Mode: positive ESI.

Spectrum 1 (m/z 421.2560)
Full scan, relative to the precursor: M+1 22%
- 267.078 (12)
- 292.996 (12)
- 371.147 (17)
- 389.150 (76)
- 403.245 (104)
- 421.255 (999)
Precursor loses H2O to 403.245. Tentative composition C22H38NaO6+. Eluted at 666 s. Collision energy 32.

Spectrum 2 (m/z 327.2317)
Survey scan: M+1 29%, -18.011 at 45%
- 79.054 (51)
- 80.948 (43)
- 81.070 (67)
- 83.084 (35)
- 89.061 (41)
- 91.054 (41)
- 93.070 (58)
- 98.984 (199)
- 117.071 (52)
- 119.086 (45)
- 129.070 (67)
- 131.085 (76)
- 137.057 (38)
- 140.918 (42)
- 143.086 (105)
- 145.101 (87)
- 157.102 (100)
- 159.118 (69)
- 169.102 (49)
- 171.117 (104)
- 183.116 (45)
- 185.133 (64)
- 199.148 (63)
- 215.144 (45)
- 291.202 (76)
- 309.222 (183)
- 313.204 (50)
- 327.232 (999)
Precursor loses H2O to 309.222. Fragment formulas: 309.222 C22H29O+, 171.117 C13H15+, 143.086 C11H11+. Ion formula C22H31O2+; adduct and structure open. (p = 1.00). Eluted at 666 s. Collision energy 32.

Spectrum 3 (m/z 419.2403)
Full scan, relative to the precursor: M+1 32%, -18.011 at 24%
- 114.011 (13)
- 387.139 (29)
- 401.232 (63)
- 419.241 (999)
Tentative composition C22H36NaO6+. Eluted at 666 s. Collision energy 32.

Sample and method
Species: Homo sapiens
MS platform: Thermo Q Exactive HF-X Orbitrap
Sample: clinical group: normal semen quality; birth outcome: Not-live birth; material: seminal plasma; chromatography: Reversed phase; Acquity UPLC HSS T3 C18 (100 x 2.1mm, 1.8um); seminal quality: NSQ
Title: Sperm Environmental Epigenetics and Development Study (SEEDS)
